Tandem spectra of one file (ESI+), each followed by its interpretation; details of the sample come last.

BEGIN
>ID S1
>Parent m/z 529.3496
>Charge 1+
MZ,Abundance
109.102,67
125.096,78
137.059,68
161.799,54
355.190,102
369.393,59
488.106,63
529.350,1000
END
Ion formula probably C30H50NaO6+. This scan alone may not settle the call. Retention time: 5.0 min.

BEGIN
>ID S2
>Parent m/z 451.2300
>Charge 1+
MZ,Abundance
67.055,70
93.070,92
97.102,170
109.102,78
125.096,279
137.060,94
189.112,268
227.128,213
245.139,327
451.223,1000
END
Low-mass fragments fit 125.096 C8H13O+, 109.102 C8H13+, 97.102 C7H13+, 93.070 C7H9+, 67.055 C5H7+. Retention time: 5.1 min.

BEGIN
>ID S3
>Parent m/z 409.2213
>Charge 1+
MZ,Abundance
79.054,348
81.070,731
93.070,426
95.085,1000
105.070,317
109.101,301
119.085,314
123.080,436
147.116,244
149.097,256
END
Main product ions: 123.080 C8H11O+, 105.070 C8H9+, 95.085 C7H11+, 93.070 C7H9+, 81.070 C6H9+, 79.054 C6H7+. Ion formula probably C22H33O7+. Retention time: 4.9 min.

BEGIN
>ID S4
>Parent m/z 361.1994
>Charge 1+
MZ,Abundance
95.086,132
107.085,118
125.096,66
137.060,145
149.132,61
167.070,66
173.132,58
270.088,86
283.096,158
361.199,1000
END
Low-mass fragments fit 149.132 C11H17+, 137.060 C8H9O2+, 125.096 C8H13O+, 107.085 C8H11+, 95.086 C7H11+. Retention time: 5.0 min.

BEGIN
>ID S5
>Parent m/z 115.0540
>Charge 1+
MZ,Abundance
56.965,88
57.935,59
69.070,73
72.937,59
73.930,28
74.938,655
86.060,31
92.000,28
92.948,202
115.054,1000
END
Ion formula probably C9H7+. This ion alone may not settle the call. Retention time: 4.9 min.

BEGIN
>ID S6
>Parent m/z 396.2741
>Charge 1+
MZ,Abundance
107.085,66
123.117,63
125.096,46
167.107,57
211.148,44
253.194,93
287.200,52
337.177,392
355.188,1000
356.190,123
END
Assigned ions: 123.117 C9H15+, 107.085 C8H11+. Ion formula probably C22H38NO5+. Some main peaks are unassigned, so the spectrum may be mixed. Retention time: 5.2 min.

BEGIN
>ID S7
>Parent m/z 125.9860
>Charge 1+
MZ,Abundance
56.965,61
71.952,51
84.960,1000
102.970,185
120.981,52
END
Likely calcium adduct ion: CaC3H4NO2+. Retention time: 5.1 min.

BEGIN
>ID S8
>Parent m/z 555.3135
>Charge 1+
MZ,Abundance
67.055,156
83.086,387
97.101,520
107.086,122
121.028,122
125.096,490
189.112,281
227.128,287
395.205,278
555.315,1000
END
Candidate ion formulas, none certain: C27H48NaO10+ (score 0.15, explains 93%). Low-mass fragments fit 125.096 C8H13O+, 107.086 C8H11+, 97.101 C7H13+, 83.086 C6H11+, 67.055 C5H7+. Retention time: 5.2 min.

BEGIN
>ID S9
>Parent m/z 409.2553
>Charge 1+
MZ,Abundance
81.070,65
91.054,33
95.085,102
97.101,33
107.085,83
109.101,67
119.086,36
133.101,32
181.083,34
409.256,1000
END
Candidate ion formulas, none certain: C21H38NaO6+ (score 0.10, explains 87%); C21H36F3O4+ (score 0.08, explains 87%). Low-mass fragments fit 119.086 C9H11+, 109.101 C8H13+, 107.085 C8H11+, 95.085 C7H11+, 81.070 C6H9+. Retention time: 4.9 min.

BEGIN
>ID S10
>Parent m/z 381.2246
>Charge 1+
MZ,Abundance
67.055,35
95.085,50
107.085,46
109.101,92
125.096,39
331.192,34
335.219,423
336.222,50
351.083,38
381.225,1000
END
Losses from the precursor: CH2O2 to 335.219. Low-mass fragments fit 125.096 C8H13O+, 109.101 C8H13+, 107.085 C8H11+, 95.085 C7H11+, 67.055 C5H7+. Retention time: 4.9 min.

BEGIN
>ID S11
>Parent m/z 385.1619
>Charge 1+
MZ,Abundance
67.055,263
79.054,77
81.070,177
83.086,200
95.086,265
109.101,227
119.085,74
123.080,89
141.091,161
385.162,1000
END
Peaks explained: 109.101 C8H13+, 95.086 C7H11+, 83.086 C6H11+, 67.055 C5H7+. Ion formula probably C20H26NaO6+. Retention time: 4.9 min.

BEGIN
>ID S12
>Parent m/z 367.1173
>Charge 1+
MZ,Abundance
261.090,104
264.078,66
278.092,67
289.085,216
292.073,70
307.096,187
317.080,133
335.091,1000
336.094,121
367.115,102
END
Fragment formulas: 335.091 C20H15O5+, 289.085 C19H13O3+. Likely formula C21H18O6 ([M+H]+, ion C21H19O6+). Retention time: 4.9 min.

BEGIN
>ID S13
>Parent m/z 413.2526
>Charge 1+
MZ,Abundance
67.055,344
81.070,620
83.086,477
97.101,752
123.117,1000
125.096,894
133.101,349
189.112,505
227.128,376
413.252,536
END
Main product ions: 189.112 C9H17O4+, 125.096 C8H13O+, 123.117 C9H15+, 97.101 C7H13+, 83.086 C6H11+, 81.070 C6H9+. Ion formula probably C22H37O7+. Retention time: 5.1 min.

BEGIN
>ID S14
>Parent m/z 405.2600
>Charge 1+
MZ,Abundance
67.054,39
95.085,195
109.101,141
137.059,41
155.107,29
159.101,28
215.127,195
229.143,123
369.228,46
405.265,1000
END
Low-mass fragments fit 155.107 C9H15O2+, 109.101 C8H13+, 95.085 C7H11+, 67.054 C5H7+. Retention time: 4.9 min.

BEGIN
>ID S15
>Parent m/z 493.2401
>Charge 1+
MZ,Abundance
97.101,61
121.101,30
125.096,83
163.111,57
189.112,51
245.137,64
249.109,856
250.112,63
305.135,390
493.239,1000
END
Main product ions: 305.135 C15H22NaO5+, 249.109 C12H18NaO4+, 125.096 C8H13O+, 97.101 C7H13+. Likely formula C24H38O9 ([M+Na]+, ion C24H38NaO9+). Retention time: 5.0 min.

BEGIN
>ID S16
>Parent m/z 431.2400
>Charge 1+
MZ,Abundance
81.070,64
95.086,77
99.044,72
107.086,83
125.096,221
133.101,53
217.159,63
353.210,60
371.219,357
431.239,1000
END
Main product ions: 371.219 C21H32NaO4+, 125.096 C8H13O+, 107.086 C8H11+. Ion formula probably C23H36NaO6+. Retention time: 5.0 min.

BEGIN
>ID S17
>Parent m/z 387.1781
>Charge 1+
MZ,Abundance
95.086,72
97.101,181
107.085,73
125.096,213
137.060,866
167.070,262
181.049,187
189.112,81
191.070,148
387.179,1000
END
Low-mass fragments fit 125.096 C8H13O+, 107.085 C8H11+, 97.101 C7H13+, 95.086 C7H11+. Retention time: 4.8 min.

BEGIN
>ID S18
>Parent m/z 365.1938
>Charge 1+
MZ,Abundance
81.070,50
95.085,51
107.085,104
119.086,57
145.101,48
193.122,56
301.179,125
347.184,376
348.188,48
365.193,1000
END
Candidate ion formulas, none certain: C19H26N4NaO2+ (score 0.18, explains 91%). Losses from the precursor: H2O to 347.184, CH2O2 + H2O to 301.179. Low-mass fragments fit 145.101 C11H13+, 119.086 C9H11+, 107.085 C8H11+, 95.085 C7H11+, 81.070 C6H9+. Retention time: 5.1 min.

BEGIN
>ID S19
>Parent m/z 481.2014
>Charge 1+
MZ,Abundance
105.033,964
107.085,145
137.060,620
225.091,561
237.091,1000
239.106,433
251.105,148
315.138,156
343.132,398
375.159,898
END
Main product ions: 375.159 C24H23O4+, 237.091 C16H13O2+, 137.060 C8H9O2+, 105.033 C7H5O+. Likely formula C31H28O5 ([M+H]+, ion C31H29O5+). Retention time: 5.1 min.

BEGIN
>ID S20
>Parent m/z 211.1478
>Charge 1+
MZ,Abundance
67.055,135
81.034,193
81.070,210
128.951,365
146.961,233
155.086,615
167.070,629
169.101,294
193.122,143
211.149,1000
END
Composition C16H19+; not identified further. Retention time: 5.1 min.

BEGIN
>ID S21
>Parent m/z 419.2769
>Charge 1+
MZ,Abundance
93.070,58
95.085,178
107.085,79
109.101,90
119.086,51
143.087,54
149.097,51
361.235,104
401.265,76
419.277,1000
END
Low-mass fragments fit 119.086 C9H11+, 109.101 C8H13+, 107.085 C8H11+, 95.085 C7H11+, 93.070 C7H9+. Retention time: 5.0 min.

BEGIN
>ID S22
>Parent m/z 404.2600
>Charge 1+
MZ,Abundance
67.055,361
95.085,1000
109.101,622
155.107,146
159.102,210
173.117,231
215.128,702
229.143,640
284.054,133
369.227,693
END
Low-mass fragments fit 173.117 C9H17O3+, 159.102 C8H15O3+, 109.101 C8H13+, 95.085 C7H11+, 67.055 C5H7+. Retention time: 5.0 min.

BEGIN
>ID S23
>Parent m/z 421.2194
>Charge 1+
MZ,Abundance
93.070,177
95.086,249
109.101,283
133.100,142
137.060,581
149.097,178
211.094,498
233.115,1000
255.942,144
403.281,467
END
Assigned ions: 233.115 C12H18NaO3+, 211.094 C9H16NaO4+, 137.060 C8H9O2+. Likely formula C21H34O7 ([M+Na]+, ion C21H34NaO7+). Retention time: 4.9 min.

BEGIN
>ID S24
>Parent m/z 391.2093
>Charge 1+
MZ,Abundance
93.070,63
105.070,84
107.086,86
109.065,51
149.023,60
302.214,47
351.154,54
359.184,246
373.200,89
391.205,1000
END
Losses from the precursor: H2O to 373.200, CH4O to 359.184. Low-mass fragments fit 109.065 C7H9O+, 107.086 C8H11+, 105.070 C8H9+, 93.070 C7H9+. Retention time: 5.0 min.

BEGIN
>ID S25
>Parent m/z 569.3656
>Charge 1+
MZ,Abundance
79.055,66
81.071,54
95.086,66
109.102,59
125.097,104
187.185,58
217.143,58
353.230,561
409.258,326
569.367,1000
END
Low-mass fragments fit 125.097 C8H13O+, 109.102 C8H13+, 95.086 C7H11+, 79.055 C6H7+. Retention time: 5.0 min.

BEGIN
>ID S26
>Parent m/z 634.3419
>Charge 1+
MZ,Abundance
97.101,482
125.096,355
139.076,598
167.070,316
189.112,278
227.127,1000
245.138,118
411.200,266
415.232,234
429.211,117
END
Fragment formulas: 227.127 C12H19O4+, 139.076 C8H11O2+, 125.096 C8H13O+, 97.101 C7H13+. Ion formula probably C30H52NO13+. Retention time: 5.1 min.

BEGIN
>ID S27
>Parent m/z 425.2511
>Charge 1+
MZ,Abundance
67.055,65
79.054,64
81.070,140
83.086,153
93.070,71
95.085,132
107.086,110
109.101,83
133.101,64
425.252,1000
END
Low-mass fragments fit 109.101 C8H13+, 107.086 C8H11+, 95.085 C7H11+, 83.086 C6H11+, 81.070 C6H9+. Retention time: 5.0 min.

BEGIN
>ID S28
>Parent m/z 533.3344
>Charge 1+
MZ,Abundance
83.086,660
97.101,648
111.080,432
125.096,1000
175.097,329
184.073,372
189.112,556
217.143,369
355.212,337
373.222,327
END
Candidate ion formulas, none certain: C26H50N2O7P+ (score 0.58, explains 95%). The first would be C26H49N2O7P as [M+H]+. If C26H50N2O7P+: main product ions: 125.096 C8H13O+, 97.101 C7H13+, 83.086 C6H11+. Retention time: 5.2 min.

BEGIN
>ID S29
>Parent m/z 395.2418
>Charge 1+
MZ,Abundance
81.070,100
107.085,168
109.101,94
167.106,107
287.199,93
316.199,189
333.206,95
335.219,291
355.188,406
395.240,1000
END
Low-mass fragments fit 109.101 C8H13+, 107.085 C8H11+, 81.070 C6H9+. Retention time: 5.0 min.

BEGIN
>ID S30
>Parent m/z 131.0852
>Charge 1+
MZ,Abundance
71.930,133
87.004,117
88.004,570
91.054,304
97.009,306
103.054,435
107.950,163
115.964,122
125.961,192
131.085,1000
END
Ion formula probably C10H11+. Retention time: 4.9 min.

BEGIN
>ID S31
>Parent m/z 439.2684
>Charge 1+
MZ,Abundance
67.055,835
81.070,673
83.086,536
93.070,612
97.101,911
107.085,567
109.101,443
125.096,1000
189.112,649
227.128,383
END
Candidate ion formulas, none certain: C24H39O7+ (score 0.81, explains 92%). If C24H39O7+: assigned ions: 125.096 C8H13O+, 97.101 C7H13+, 67.055 C5H7+. Retention time: 5.2 min.

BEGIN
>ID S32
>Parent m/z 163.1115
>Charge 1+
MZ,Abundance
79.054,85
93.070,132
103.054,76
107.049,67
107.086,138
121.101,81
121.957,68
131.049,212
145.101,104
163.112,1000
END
Main product ions: 145.101 C11H13+, 107.086 C8H11+, 93.070 C7H9+, 79.054 C6H7+. Composition C11H15O+; not identified further. Retention time: 5.2 min.

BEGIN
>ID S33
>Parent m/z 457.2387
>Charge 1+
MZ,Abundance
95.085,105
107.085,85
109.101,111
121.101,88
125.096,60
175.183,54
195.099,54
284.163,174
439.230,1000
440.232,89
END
Losses from the precursor: H2O to 439.230. Low-mass fragments fit 125.096 C8H13O+, 121.101 C9H13+, 109.101 C8H13+, 107.085 C8H11+, 95.085 C7H11+. Retention time: 5.0 min.

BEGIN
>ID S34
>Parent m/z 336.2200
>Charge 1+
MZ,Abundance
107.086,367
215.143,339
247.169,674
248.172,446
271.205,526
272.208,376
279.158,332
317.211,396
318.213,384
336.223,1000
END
Low-mass fragments fit 107.086 C8H11+. Retention time: 4.8 min.

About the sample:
Acquired on: Q Exactive
Preparation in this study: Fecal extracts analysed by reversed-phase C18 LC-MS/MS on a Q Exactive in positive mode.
This injection: run type: medium control
Study: ONR Primary - Rat - fecal
